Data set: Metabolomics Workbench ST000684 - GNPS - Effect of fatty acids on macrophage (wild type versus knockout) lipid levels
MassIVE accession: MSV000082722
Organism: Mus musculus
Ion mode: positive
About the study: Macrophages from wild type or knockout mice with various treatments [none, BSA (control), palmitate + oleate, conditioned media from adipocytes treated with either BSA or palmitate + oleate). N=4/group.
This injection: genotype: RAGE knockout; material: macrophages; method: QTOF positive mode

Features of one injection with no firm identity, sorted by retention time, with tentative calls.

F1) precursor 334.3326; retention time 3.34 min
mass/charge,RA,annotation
317.306,10000,C19H41O3+ loss of NH3
334.332,2971,precursor
93.055,1144,C3H9O3+
75.045,508,C3H7O2+
57.036,489,
107.071,406,
299.296,381,
57.072,380,
85.101,355,
89.060,342,
71.087,274,
What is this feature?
A weak lead: MG O-16:0, C19H40O3, [M+NH4]+. Confidence 0.68.

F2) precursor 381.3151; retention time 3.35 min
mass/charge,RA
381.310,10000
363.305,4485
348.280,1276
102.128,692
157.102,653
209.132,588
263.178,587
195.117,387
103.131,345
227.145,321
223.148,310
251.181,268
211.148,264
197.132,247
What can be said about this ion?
Precursor loses H2O to 363.305. Small ions: 102.128 C6H16N+. No formula scored well. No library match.

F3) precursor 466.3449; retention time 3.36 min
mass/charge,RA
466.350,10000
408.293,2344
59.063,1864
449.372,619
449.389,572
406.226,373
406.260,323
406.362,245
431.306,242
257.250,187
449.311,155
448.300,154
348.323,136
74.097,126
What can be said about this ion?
Precursor loses H2O + NH3 to 431.306. Small ions: 74.097 C4H12N+. No formula scored well. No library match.

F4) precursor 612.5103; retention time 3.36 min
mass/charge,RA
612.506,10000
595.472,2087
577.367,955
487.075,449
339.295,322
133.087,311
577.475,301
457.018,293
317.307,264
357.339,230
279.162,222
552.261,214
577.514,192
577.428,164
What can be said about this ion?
Precursor loses H2O + NH3 to 577.475. Small ions: 133.087 C6H13O3+. No formula scored well. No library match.

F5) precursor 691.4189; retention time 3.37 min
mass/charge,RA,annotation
413.265,10000,C24H38NaO4+
691.420,3723,precursor
301.141,2979,C16H22NaO4+
Annotation?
Tentative composition C40H60NaO8+. This scan alone may not settle the call. Confidence 0.86.

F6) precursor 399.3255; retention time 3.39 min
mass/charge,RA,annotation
399.324,10000,precursor
381.315,2593,C27H41O+ loss of H2O
363.308,856,
299.163,448,
382.352,350,
175.015,336,
353.319,307,C26H41+ loss of CH2O2
237.165,250,
338.971,228,
195.118,221,C15H15+
364.305,212,
175.114,211,
209.134,203,C16H17+ loss of C11H26O2
371.330,189,C26H43O+ loss of CO
Which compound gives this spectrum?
Tentative composition C27H43O2+. Another ion of the same compound would help confirm this. Confidence 0.82.

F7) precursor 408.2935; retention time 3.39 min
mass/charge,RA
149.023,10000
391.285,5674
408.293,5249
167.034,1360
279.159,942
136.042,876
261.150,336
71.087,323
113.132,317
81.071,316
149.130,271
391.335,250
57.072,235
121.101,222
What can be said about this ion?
Tentative composition C24H42NO2S+. This scan alone may not settle the call. Some main peaks are unassigned, so the spectrum may be mixed.

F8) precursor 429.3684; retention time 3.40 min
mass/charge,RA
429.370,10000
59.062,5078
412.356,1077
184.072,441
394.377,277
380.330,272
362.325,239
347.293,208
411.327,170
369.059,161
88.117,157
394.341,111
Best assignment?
Composition C24H49N2O4+; not identified further. Another ion of the same compound would help confirm this.

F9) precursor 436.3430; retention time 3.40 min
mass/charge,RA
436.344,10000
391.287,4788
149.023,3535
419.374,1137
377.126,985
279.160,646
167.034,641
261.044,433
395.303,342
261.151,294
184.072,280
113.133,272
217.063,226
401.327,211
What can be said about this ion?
Tentative composition C26H46NO4+. The call may need more than this one scan.

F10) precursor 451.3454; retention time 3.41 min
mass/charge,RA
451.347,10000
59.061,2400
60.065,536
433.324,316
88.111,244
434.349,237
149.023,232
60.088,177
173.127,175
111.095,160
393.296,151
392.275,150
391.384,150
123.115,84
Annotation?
Small ions: 88.111 C5H14N+, 59.061 C2H7N2+. No formula scored well. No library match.

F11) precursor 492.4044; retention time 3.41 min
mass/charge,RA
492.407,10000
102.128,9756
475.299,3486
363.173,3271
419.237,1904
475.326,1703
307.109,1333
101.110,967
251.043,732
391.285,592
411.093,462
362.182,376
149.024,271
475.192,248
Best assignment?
Tentative composition C30H54NO4+. The call may need more than this one scan.

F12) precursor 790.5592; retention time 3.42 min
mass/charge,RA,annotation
790.560,10000,precursor
772.544,2145,C42H79NO9P+ loss of H2O
184.073,1455,C5H15NO4P+
605.548,422,C39H73O4+ loss of C3H8NO6P
754.540,95,C42H77NO8P+ loss of 2 H2O
650.439,52,
Identity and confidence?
Tentative composition C42H81NO10P+. Confidence 0.90.

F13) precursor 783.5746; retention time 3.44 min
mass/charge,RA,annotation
393.297,10000,
783.578,4775,precursor
413.266,4639,C24H38NaO4+
765.481,481,
184.075,424,
765.531,372,
766.471,263,
766.445,210,
748.479,201,
Best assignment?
Ion C46H80NaO8+, likely [M+Na]+ of C46H80O8; structure open. Confidence 0.83.

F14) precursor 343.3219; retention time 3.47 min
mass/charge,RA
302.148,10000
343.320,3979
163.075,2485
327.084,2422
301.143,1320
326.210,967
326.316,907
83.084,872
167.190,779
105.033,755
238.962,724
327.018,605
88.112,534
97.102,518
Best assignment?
Composition C21H43O3+; not identified further. This scan alone may not settle the call. Some main peaks are unassigned, so the spectrum may be mixed.

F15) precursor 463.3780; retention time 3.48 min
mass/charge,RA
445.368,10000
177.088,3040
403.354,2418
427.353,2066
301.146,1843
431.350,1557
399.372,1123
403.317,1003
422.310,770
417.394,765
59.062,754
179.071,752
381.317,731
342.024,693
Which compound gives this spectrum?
Precursor loses H2O to 445.368, CH4O to 431.350. No formula scored well. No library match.

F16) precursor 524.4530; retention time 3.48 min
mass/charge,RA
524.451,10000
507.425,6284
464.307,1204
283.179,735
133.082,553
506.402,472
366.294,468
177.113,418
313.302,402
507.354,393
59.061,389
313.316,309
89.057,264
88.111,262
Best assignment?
Precursor loses NH3 to 507.425. Small ions: 59.061 C2H7N2+. No formula scored well. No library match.

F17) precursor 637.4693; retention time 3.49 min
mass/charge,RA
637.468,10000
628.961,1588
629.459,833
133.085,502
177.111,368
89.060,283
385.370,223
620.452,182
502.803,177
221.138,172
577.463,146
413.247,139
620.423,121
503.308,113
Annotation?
Small ions: 89.060 C4H9O2+. Often a marker: 89.060 (polyethylene glycol unit); isomers are possible. No formula scored well. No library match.

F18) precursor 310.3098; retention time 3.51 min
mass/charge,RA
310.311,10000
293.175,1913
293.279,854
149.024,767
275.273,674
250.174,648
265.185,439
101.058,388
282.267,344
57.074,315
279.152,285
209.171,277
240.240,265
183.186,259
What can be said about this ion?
Tentative composition C20H40NO+. This scan alone may not settle the call.

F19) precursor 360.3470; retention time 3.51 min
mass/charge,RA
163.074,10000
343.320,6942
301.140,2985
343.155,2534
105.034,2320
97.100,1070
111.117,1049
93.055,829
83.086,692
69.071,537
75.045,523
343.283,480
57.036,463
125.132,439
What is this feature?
Tentative composition C21H46NO3+. Another ion of the same compound would help confirm this.

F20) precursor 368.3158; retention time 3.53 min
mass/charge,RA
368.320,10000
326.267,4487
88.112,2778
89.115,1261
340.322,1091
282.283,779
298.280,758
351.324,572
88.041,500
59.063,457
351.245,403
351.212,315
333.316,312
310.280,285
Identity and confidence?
Precursor loses CO to 340.322, C3H6 to 326.267. Tentative formulas, best first: C22H42NO3+ 0.55. Top candidate: [M+H]+ of C22H41NO3. Under C22H42NO3+: assigned ions: 340.322 C21H42NO2+, 326.267 C19H36NO3+, 88.112 C5H14N+. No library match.

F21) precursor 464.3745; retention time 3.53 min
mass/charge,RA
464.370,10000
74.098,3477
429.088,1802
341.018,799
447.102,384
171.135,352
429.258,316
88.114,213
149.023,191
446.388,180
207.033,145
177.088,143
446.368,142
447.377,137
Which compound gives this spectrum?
Reads as siloxane background ion. This scan alone may not settle the call. Confidence 0.90.

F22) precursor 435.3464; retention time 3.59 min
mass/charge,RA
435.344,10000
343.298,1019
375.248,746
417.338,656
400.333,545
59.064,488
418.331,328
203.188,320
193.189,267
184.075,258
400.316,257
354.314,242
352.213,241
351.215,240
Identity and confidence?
Tentative composition C27H47O4+.

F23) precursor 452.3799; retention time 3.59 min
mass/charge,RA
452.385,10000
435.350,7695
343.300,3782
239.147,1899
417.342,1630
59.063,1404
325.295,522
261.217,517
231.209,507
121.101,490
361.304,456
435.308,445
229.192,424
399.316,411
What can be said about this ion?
Precursor loses H2O + NH3 to 417.342. Small ions: 121.101 C9H13+. No formula scored well. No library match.

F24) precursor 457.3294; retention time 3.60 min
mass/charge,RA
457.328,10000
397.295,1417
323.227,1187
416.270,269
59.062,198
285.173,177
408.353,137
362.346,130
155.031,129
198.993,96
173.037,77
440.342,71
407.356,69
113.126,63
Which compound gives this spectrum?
Tentative composition C27H46NaO4+. Another ion of the same compound would help confirm this.

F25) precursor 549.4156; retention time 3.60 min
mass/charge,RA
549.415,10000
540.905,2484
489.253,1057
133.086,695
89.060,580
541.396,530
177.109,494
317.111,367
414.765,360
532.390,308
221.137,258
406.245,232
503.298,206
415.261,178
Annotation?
Precursor loses NH3 to 532.390. Small ions: 89.060 C4H9O2+. Often a marker: 89.060 (polyethylene glycol unit); isomers are possible. No formula scored well. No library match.

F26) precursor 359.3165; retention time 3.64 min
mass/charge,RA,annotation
341.306,10000,C21H41O3+ loss of H2O
359.320,4027,precursor
342.096,2554,
301.144,1988,
267.268,1765,C18H35O+ loss of C3H8O3
285.278,731,C18H37O2+ loss of C3H6O2
341.368,540,
342.305,530,
57.073,462,
95.087,413,
324.311,387,
71.087,322,
137.129,300,
59.064,284,
What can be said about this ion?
Probably MG 18:0, C21H42O4, as [M+H]+. This scan alone may not settle the call. Confidence 0.70.

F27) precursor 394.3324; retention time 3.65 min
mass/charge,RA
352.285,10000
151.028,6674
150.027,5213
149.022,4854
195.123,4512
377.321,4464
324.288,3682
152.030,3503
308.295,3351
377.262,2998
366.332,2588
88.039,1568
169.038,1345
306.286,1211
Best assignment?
Precursor loses C3H6 to 352.285. Small ions: 88.039 C3H6NO2+. No formula scored well. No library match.

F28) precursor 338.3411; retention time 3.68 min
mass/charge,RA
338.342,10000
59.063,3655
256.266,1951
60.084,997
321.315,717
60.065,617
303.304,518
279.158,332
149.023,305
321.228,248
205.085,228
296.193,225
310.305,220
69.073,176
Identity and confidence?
Precursor loses NH3 to 321.315, H2O + NH3 to 303.304. No formula scored well. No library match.

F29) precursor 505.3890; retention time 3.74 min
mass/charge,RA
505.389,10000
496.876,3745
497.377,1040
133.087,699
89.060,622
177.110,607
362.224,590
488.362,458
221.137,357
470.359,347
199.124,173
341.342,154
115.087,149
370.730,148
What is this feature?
Precursor loses NH3 to 488.362. Small ions: 133.087 C6H13O3+, 89.060 C4H9O2+. Often a marker: 133.087 (polyethylene glycol unit), 89.060 (polyethylene glycol unit); isomers are possible. No formula scored well. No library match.
